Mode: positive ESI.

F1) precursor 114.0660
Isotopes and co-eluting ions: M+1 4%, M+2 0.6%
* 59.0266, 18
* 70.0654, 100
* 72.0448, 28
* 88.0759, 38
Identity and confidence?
C4H8N3O+; most likely C4H7N3O as [M+H]+. No structure assigned. Observed at 237 s. Collision energy 35.

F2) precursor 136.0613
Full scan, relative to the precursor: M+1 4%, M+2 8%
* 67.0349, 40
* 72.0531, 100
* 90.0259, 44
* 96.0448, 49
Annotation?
Tentative composition C5H6N5+. Some main peaks are unassigned, so the spectrum may be mixed. Observed at 249 s. Collision energy 35.

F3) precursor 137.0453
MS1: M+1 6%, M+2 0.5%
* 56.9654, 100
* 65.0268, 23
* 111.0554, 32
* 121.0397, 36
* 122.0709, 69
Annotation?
Tentative composition C5H5N4O+. A better scan would help confirm this. Some main peaks are unassigned, so the spectrum may be mixed. Observed at 255 s. Collision energy 35.

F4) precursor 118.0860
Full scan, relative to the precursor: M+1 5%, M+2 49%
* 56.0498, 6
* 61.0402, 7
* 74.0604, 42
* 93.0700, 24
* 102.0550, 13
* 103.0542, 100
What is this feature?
Ion formula C5H12NO2+; adduct and structure open. Some main peaks are unassigned, so the spectrum may be mixed. Observed at 268 s. Collision energy 35.

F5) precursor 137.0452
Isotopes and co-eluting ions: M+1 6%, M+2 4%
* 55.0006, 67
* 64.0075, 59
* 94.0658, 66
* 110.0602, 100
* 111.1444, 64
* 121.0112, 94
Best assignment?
Tentative composition C5H5N4O+. Some main peaks are unassigned, so the spectrum may be mixed. Observed at 294 s. Collision energy 35.

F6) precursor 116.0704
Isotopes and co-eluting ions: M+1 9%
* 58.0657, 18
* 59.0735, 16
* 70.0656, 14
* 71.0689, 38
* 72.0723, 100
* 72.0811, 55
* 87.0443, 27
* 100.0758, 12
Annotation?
C5H10NO2+; most likely C5H9NO2 as [M+H]+. No structure assigned. Observed at 388 s. Collision energy 35.

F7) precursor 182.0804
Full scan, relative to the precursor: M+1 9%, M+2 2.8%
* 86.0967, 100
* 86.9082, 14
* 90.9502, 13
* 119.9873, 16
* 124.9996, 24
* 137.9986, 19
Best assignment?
Ion formula C9H12NO3+; adduct and structure open. A better scan would help confirm this. Observed at 391 s. Collision energy 35.

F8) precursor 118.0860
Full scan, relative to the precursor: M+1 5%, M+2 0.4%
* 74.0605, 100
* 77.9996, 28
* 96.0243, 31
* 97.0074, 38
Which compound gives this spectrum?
Tentative composition C5H12NO2+. A better scan would help confirm this. Estimated probability 0.90. Observed at 1066 s. Collision energy 35.
Fragment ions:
- 74.0605 = C3H8NO+ (C2H4O lost)

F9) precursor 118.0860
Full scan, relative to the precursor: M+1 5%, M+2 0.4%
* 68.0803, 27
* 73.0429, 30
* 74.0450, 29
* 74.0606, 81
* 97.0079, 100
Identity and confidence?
Tentative composition C5H12NO2+. Some main peaks are unassigned, so the spectrum may be mixed. Observed at 1235 s. Collision energy 35.

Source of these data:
Organism: Mus musculus
Acquired on: Thermo Q Exactive Orbitrap
This injection: health: normal pregnancy (euglycemic); treatment: 13C-glucose infusion of dam for 3 hours; material: fetal brain; time: embryonic day 18; genotype: wild type dam
Study: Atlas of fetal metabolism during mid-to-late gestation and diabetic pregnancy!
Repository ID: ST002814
